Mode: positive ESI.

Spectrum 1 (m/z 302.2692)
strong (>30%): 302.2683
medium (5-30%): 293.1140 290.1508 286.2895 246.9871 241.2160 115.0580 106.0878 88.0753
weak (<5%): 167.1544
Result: C17H36NO3+; most likely C17H35NO3 as [M+H]+. No structure assigned. Retention 6.5 min.

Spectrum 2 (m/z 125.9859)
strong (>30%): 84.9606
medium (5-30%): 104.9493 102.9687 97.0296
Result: Reads as inorganic or metal-containing ion. Retention 6.5 min.

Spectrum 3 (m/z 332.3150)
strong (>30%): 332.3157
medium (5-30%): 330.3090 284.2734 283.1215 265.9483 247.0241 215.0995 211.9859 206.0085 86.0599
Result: Best ion formula, uncertain: C19H42NO3+. A better scan would help confirm this. Retention 6.5 min.

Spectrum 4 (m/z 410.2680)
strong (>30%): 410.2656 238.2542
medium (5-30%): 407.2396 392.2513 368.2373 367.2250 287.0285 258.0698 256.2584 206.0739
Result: Best ion formula, uncertain: C19H41NO6P+. Retention 6.5 min.

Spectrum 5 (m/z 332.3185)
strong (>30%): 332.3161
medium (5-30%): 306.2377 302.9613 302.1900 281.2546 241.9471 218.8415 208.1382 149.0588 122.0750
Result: Unassigned. Retention 6.5 min.

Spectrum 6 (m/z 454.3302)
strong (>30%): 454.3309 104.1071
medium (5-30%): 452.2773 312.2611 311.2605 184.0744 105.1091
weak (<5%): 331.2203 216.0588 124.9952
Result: Ion formula C22H49NO6P+; adduct and structure open. A better scan would help confirm this. Retention 6.6 min.

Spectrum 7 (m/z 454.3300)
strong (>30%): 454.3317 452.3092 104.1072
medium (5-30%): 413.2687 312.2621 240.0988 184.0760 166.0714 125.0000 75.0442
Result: Ion formula C22H49NO6P+; adduct and structure open. Retention 6.6 min.

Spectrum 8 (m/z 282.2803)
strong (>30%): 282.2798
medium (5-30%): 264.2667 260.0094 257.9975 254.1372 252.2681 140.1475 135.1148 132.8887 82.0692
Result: Best ion formula, uncertain: C18H36NO+. A better scan would help confirm this. Retention 6.6 min.

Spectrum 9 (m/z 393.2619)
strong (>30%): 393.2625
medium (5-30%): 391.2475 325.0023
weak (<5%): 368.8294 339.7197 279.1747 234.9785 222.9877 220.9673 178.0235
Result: Best ion formula, uncertain: C21H38NaO5+. Another ion of the same compound would help confirm this. Retention 6.6 min.

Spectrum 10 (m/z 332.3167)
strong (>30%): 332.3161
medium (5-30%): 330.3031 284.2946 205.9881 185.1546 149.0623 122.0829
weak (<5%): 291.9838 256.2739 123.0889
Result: Best ion formula, uncertain: C19H42NO3+. A better scan would help confirm this. Retention 6.6 min.

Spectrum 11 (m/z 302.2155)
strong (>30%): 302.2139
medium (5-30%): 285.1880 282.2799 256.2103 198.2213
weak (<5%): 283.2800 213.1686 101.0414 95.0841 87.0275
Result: Best ion formula, uncertain: C16H32NO2S+. Retention 6.7 min.
Candidates for C16H31NO2S [M+H]+, with the chance of each: 2-dodecyl-1,3-thiazolidine-4-carboxylic acid, CCCCCCCCCCCCC1NC(C(=O)O)CS1: 0.38; not listed: 0.62
Peak formulas, by exact mass: m/z 101.0414 C5H9S+; m/z 198.2213 C13H28N+; m/z 256.2103 C15H30NS+; m/z 285.1880 C16H29O2S+; m/z 302.2139 C16H32NO2S+ precursor

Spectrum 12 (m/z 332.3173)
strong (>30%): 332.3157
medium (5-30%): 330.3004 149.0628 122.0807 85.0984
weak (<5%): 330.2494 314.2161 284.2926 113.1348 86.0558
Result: Best ion formula, uncertain: C19H42NO3+. A better scan would help confirm this. Retention 6.7 min.

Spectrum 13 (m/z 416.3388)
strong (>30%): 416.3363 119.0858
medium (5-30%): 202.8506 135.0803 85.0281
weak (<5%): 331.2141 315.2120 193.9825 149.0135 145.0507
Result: Tentative formulas, best first: C23H46NO5+, score 0.32. By mass alone: 145.0507 C7H5N4+, 135.0803 C9H11O+, 119.0858 C9H11+, 85.0281 C4H5O2+. Retention 6.7 min.

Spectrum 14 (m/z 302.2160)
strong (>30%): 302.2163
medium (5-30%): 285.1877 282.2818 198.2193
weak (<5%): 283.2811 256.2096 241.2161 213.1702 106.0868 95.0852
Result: Best ion formula, uncertain: C16H32NO2S+. A better scan would help confirm this. Retention 6.7 min.

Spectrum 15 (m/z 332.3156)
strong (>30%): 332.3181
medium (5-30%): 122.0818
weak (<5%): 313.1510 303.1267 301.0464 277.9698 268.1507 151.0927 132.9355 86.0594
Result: By mass alone: 122.0818 C4H12NO3+, 86.0594 C4H8NO+. Retention 6.7 min.

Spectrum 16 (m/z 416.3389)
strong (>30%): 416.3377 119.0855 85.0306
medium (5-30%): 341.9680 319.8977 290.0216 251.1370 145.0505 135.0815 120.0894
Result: By mass alone: 119.0855 C9H11+. Retention 6.7 min.

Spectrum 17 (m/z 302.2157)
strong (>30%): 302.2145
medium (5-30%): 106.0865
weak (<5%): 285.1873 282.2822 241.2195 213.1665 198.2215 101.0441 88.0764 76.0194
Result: Best ion formula, uncertain: C16H32NO2S+. A better scan would help confirm this. Retention 6.7 min.

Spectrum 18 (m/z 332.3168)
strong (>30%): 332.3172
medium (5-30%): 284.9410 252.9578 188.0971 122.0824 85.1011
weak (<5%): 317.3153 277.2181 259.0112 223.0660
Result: Best ion formula, uncertain: C19H42NO3+. A better scan would help confirm this. Retention 6.7 min.

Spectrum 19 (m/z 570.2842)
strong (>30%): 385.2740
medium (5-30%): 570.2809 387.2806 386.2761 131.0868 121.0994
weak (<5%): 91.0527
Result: A weak lead: LPS 22:6, C28H44NO9P, [M+H]+. Retention 6.7 min.
Peak formulas, by exact mass: m/z 385.2740 C25H37O3+; m/z 570.2809 C28H45NO9P+ precursor

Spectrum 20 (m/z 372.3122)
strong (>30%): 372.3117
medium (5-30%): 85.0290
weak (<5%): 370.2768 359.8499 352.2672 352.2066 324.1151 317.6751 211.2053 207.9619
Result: Ion formula C21H42NO4+; adduct and structure open. Retention 6.7 min.

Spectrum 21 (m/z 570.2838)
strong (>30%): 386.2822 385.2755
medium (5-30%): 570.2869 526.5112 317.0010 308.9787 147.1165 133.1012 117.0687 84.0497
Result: A weak lead: LPS 22:6, C28H44NO9P, [M+H]+. Retention 6.7 min.
Peak formulas, by exact mass: m/z 133.1012 C10H13+; m/z 147.1165 C11H15+; m/z 385.2755 C25H37O3+; m/z 386.2822 C21H41NO3P+; m/z 570.2869 C28H45NO9P+ precursor

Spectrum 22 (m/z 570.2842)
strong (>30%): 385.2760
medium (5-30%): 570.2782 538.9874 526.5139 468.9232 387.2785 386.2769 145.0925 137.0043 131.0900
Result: Best ion formula, uncertain: C28H45NO9P+. Retention 6.8 min.

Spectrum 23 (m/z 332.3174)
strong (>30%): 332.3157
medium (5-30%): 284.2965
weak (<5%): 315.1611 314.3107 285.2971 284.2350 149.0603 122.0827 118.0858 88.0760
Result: Best ion formula, uncertain: C19H42NO3+. A better scan would help confirm this. Retention 6.8 min.

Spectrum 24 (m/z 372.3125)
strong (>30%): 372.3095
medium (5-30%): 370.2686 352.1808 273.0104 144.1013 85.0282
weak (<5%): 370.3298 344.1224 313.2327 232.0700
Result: Best ion formula, uncertain: C21H42NO4+. Retention 6.8 min.

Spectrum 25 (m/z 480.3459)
strong (>30%): 480.3480 184.0751 104.1070
medium (5-30%): 105.1088
weak (<5%): 478.3157 311.2504 185.0733 184.0487 125.0031 86.0952
Result: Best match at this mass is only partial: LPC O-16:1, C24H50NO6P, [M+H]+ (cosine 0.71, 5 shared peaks). By mass alone: 104.1070 C5H14NO+. Retention 6.8 min.

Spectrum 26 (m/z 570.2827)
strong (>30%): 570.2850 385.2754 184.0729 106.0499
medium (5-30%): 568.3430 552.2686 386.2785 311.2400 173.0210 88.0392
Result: A weak lead: LPS 22:6, C28H44NO9P, [M+H]+. Retention 6.8 min.
Peak formulas, by exact mass: m/z 88.0392 C3H6NO2+; m/z 106.0499 C3H8NO3+; m/z 173.0210 C3H10O6P+; m/z 184.0729 C5H15NO4P+; m/z 385.2754 C25H37O3+; m/z 570.2850 C28H45NO9P+ precursor

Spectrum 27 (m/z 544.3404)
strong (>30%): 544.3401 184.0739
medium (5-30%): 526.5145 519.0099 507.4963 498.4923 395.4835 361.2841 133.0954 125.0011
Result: C28H51NO7P+; most likely C28H50NO7P as [M+H]+. No structure assigned. Retention 6.8 min.
Peak formulas, by exact mass: m/z 184.0739 C5H15NO4P+

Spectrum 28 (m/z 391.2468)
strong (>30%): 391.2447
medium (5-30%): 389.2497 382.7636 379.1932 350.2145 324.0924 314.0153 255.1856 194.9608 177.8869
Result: Best ion formula, uncertain: C21H36NaO5+. Another ion of the same compound would help confirm this. Retention 6.9 min.

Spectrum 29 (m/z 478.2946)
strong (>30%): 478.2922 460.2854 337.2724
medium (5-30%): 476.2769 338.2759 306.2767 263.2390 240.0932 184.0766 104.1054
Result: Best ion formula, uncertain: C23H45NO7P+. Retention 6.9 min.

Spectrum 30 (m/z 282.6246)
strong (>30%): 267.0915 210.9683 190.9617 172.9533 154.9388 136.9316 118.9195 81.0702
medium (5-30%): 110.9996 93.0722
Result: By mass alone: 81.0702 C6H9+. Retention 6.9 min.

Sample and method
Organism: Mus musculus
Acquired on: maXis
Preparation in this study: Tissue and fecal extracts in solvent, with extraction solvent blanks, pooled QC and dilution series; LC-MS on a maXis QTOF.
Material: small intestine
Treatment: Streptococcus with saline
Title: CalTech murine model autism study
